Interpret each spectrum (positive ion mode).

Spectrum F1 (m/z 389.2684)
95.0838 (19), 147.0805 (15, C10H11O+), 171.1132 (10), 177.1300 (10), 185.1271 (11), 193.1217 (9, C12H17O2+), 197.1286 (12), 199.1521 (8), 209.1329 (11, C16H17+), 233.0835 (10), 245.1575 (18), 253.1562 (9), 259.1666 (8), 271.1716 (16), 311.2026 (8), 317.2349 (11), 335.2381 (45, C24H31O+ (3 H2O lost)), 353.2487 (100, C24H33O2+ (2 H2O lost)), 354.2507 (36), 371.2569 (50, C24H35O3+ (H2O lost)), 372.2618 (16), 389.2671 (65, precursor)
Call: Composition C24H37O4+; not identified further. Likely class: Steroids and steroid derivatives. This scan alone may not settle the call. tR 252 s.
Ranked candidates: 3,12-Diketocholanic acid, CC(CCC(=O)O)C1CCC2C3CCC4CC(=O)CCC4(C)C3CC(=O)C12C as [M+H]+, p=22%; 7-Ketodeoxycholic acid, CC(CCC(=O)O)C1CCC2C3C(=O)CC4CC(O)CCC4(C)C3CC(O)C12C as [M+H-H2O]+, p=8%; 9(11),(5beta)-Cholenic acid-3alpha-ol-12-one, CC(CCC(=O)O)C1CCC2C3CCC4CC(O)CCC4(C)C3=CC(=O)C12C as [M+H]+, p=8%; not listed, p=62%

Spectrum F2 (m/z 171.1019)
79.0539 (8, C6H7+ (C3H8O3 lost)), 80.0580 (3), 81.0710 (6), 83.0124 (4, C4H3O2+ (C5H12O lost)), 83.0492 (4, C5H7O+ (C4H8O2 lost)), 84.0540 (5), 85.0652 (4, C5H9O+ (C4H6O2 lost)), 93.0346 (8), 93.0676 (8), 99.0449 (35, C5H7O2+ (C4H8O lost)), 101.0223 (17, C4H5O3+ (C5H10 lost)), 107.0851 (18, C8H11+ (CH2O2 + H2O lost)), 109.1037 (3), 111.0443 (19, C6H7O2+ (C3H8O lost)), 111.0793 (4), 112.0464 (4), 119.0349 (5), 125.0938 (9), 130.0574 (4), 135.0829 (5), 153.0895 (5), 171.1021 (100, precursor)
Call: Likely formula C9H14O3 ([M+H]+, ion C9H15O3+). This scan alone may not settle the call. tR 235 s.
Ranked candidates for C9H14O3 [M+H]+: 5-[(1R)-1-hydroxybutyl]-3-methylideneoxolan-2-one, C=C1CC(C(O)CCC)OC1=O, p=13%; Aspilactonol A, CC(O)CCC1=CC(C)OC1=O, p=5%; not listed, p=82%

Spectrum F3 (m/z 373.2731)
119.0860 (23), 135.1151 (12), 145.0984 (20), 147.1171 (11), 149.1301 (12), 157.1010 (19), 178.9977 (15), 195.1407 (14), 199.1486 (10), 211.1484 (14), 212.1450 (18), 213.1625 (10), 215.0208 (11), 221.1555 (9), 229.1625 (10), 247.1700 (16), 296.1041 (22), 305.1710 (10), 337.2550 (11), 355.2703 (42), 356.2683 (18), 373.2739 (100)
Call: Ion formula probably C24H37O3+. tR 249 s.

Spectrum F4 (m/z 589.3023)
89.0600 (4), 253.1365 (3), 261.1101 (15, C13H15N3O3+•), 299.1341 (4, C12H19N4O5+), 307.1614 (4, C11H23N4O6+), 318.1514 (3), 333.1877 (14), 345.1841 (3, C24H25O2+), 346.1916 (25, C22H24N3O+), 347.1950 (14, C19H27N2O4+), 348.2040 (8, C19H28N2O4+•), 349.1982 (11, C18H27N3O4+•), 351.1759 (3, C26H23O+), 351.2178 (6), 376.1536 (3, C23H22NO4+), 406.2122 (13, C24H28N3O3+), 407.2079 (5, C23H27N4O3+), 421.2342 (8, C22H33N2O6+), 464.2145 (43), 465.2249 (31, C28H33O6+), 466.2230 (8, C27H32NO6+), 589.3035 (100, precursor)
Call: Likely formula C33H40N4O6 ([M+H]+, ion C33H41N4O6+). Likely class: Tetrapyrroles and derivatives. This scan alone may not settle the call. tR 237 s.

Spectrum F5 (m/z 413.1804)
89.0612 (20), 105.0339 (6, C7H5O+), 115.0376 (6), 127.1123 (4, C8H15O+), 129.0719 (4), 149.0602 (100, C9H9O2+), 150.0635 (7), 159.0652 (7, C7H11O4+), 173.0980 (4), 175.1105 (8), 193.0797 (14), 203.0941 (11, C12H13NO2+•), 210.1052 (7), 235.1334 (10, C14H19O3+), 247.1255 (4), 307.1171 (7, C17H15N4O2+), 308.1254 (5, C14H18N3O5+), 313.0959 (5, C20H13N2O2+), 319.0590 (5), 344.1463 (4), 360.0243 (4), 410.3293 (4)
Call: Ion formula probably C21H25N4O5+. This scan alone may not settle the call. tR 246 s.

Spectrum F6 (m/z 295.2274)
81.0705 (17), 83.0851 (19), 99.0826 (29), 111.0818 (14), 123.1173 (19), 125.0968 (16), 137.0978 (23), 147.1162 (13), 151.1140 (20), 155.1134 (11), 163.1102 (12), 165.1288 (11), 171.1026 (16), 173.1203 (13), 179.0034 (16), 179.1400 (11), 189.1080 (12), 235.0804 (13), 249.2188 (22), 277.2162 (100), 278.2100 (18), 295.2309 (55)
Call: Precursor loses H2O to 277.2162. Formula candidates: C18H31O3+ (35% of fragment height). Under C18H31O3+: assigned ions: 277.2162 C18H29O2+, 147.1162 C11H15+, 125.0968 C8H13O+, 123.1173 C9H15+, 83.0851 C6H11+, 81.0705 C6H9+. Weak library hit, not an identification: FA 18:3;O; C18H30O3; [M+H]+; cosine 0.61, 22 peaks. tR 241 s.

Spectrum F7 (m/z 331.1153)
105.0331 (1), 125.0587 (2), 147.1194 (1), 149.0592 (50, C9H9O2+), 150.0623 (9), 150.9810 (1), 154.1322 (2), 165.1300 (2), 214.1048 (3), 239.1713 (2), 243.0532 (1), 250.0417 (2), 257.1910 (2), 265.1797 (1), 275.1169 (2), 283.1010 (1), 288.9358 (1), 301.1386 (2), 314.2108 (1), 315.1302 (2), 329.1726 (2), 331.1158 (100, precursor)
Call: Ion formula probably C16H20NaO6+. tR 246 s.

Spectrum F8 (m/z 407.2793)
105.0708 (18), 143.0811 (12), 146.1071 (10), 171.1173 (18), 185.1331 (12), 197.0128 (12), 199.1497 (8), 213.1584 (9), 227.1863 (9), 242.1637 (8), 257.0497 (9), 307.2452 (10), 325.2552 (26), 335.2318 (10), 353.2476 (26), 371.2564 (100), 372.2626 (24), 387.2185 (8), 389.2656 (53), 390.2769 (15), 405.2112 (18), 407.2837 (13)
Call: Likely formula C24H38O5 ([M+H]+, ion C24H39O5+). tR 236 s.

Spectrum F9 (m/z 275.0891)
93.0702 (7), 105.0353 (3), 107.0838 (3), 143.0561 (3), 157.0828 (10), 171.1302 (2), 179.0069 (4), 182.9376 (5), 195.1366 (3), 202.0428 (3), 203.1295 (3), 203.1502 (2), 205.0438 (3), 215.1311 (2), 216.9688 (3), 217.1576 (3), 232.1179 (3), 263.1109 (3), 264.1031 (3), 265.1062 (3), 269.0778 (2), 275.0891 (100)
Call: Composition C13H16NaO5+; not identified further. This ion alone may not settle the call. tR 245 s.

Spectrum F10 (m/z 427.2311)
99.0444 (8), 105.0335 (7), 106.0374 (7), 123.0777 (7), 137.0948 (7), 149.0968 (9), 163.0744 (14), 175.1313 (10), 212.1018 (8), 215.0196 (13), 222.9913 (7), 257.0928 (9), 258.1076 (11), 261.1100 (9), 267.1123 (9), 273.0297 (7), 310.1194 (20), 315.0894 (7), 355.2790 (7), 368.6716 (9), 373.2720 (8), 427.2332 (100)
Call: By mass alone: 149.0968 C10H13O+, 99.0444 C5H7O2+. tR 240 s.

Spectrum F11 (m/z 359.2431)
92.0562 (8), 105.0321 (22), 111.1199 (6), 143.1223 (8), 148.0494 (6), 163.0751 (100, C10H11O2+), 164.0834 (6), 176.0743 (7), 212.8921 (7), 243.8797 (9), 245.1268 (7), 258.0890 (6), 259.0497 (6), 285.0277 (6), 285.1636 (8), 300.1666 (6), 303.1645 (7), 328.0663 (6), 336.0522 (7), 340.1548 (7), 342.0162 (6), 351.1349 (9)
Call: Ion formula probably C19H35O6+. This ion alone may not settle the call. tR 231 s.

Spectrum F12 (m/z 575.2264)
261.1087 (44, C13H18NaO4+), 262.1158 (11, C13H19NaO4+•), 337.1052 (100), 338.1073 (27), 339.1138 (4), 358.0851 (2), 365.1346 (4, C20H22NaO5+)
Call: Ion formula probably C31H36NaO9+. tR 232 s.

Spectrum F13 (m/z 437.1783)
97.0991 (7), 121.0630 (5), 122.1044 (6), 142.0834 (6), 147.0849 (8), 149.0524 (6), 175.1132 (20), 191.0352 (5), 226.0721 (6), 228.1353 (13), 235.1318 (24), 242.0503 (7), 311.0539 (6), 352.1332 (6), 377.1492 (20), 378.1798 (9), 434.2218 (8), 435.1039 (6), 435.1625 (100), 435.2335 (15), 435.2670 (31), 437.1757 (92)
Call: Ion formula probably C20H30NaO9+. This scan alone may not settle the call. tR 247 s.

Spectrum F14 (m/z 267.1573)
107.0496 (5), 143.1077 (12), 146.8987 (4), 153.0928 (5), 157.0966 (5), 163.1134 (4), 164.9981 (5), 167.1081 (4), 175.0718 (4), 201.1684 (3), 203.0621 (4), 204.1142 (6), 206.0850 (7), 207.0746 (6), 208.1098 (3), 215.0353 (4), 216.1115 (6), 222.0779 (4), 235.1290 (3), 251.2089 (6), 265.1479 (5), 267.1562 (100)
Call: Unknown. tR 246 s.

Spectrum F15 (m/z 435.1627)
132.0566 (1), 235.1311 (1, C12H20NaO3+), 236.1361 (1), 317.1376 (1, C18H21O5+), 377.1555 (6, C18H26NaO7+ (C2H2O2 lost)), 415.2301 (1), 433.2285 (1), 433.2586 (2), 435.1620 (100, precursor)
Call: Ion formula probably C20H28NaO9+. tR 246 s.

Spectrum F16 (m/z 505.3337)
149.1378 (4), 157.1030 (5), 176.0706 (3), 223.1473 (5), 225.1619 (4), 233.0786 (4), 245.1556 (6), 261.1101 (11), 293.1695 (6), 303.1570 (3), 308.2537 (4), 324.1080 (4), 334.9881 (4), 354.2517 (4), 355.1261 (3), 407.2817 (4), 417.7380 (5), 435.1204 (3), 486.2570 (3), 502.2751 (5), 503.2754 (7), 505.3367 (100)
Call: Ion formula probably C24H50NaO9+. This ion alone may not settle the call. tR 254 s.

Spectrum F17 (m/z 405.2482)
97.1006 (9, C7H13+), 107.0874 (3), 125.0954 (13, C8H13O+), 143.1063 (4, C8H15O2+), 149.0232 (3), 149.0618 (4), 153.0906 (4), 171.1022 (4, C9H15O3+), 189.1130 (19), 217.1423 (30, C11H21O4+), 227.1250 (15), 228.1357 (4), 237.0741 (4), 245.1377 (26, C12H21O5+), 246.1425 (5), 293.2161 (4), 351.1867 (3), 369.2266 (18, C20H33O6+ (2 H2O lost)), 370.2333 (5), 387.2383 (100, C20H35O7+ (H2O lost)), 387.3537 (3), 388.2415 (15)
Call: Ion formula probably C20H37O8+. tR 242 s.

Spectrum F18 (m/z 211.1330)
81.0344 (4), 84.0524 (2), 93.0695 (2), 95.0468 (4), 95.0843 (5), 99.0436 (3), 105.0317 (29), 106.0201 (2), 106.0332 (5), 121.0999 (3), 125.0924 (4), 147.0447 (2), 149.0240 (3), 149.0600 (100, C9H9O2+ (C3H10O lost)), 150.0641 (8), 168.9794 (3), 179.0852 (2), 184.1080 (3), 193.1205 (13), 194.1018 (2), 202.2500 (2), 211.1331 (28, precursor)
Call: Likely formula C12H18O3 ([M+H]+, ion C12H19O3+). This scan alone may not settle the call. tR 255 s.

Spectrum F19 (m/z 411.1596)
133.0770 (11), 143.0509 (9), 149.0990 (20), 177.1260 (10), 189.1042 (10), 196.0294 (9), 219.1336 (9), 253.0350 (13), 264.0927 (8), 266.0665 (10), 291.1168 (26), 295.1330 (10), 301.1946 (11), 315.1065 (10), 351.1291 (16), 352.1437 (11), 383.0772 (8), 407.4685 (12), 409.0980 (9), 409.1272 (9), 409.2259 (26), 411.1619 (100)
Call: Ion formula probably C18H28NaO9+. This scan alone may not settle the call. Much of the strong signal is not assigned to this ion. tR 231 s.

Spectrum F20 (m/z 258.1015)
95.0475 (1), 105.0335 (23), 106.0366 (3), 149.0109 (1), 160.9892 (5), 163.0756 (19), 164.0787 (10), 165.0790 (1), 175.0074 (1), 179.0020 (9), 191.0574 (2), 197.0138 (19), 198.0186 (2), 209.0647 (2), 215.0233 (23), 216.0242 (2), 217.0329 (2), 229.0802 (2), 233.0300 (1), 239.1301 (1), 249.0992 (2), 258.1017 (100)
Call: Probably not a sample metabolite as such: calcium adduct ion, CaC10H20NO4+. tR 232 s.

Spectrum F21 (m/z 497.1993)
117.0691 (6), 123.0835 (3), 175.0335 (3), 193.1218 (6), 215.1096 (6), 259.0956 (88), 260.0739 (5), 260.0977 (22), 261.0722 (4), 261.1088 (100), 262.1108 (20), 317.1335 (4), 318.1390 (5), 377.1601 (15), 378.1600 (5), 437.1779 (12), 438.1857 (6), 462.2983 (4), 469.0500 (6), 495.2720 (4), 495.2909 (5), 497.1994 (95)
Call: Precursor loses C2H4O2 to 437.1779. By mass alone: 117.0691 C9H9+. tR 246 s.

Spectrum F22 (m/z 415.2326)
97.0989 (5), 107.0827 (5), 125.0955 (31, C8H13O+), 135.0771 (3), 143.1042 (4), 149.0597 (12, C9H9O2+), 153.0940 (3), 171.1018 (3, C9H15O3+), 175.1095 (7), 189.0530 (3), 189.1136 (20), 227.1274 (24, C12H19O4+), 228.1358 (4), 230.1185 (4), 235.1322 (3, C14H19O3+), 259.1338 (3), 261.1120 (6), 313.1179 (3), 331.2002 (3), 397.2223 (14, C21H33O7+ (H2O lost)), 398.2286 (3), 415.2325 (100, precursor)
Call: Composition C21H35O8+; not identified further. This scan alone may not settle the call. tR 251 s.

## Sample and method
Sample origin: Homo sapiens
Instrument: maXis
Material: feces
Study: Danone fermentation study
MassIVE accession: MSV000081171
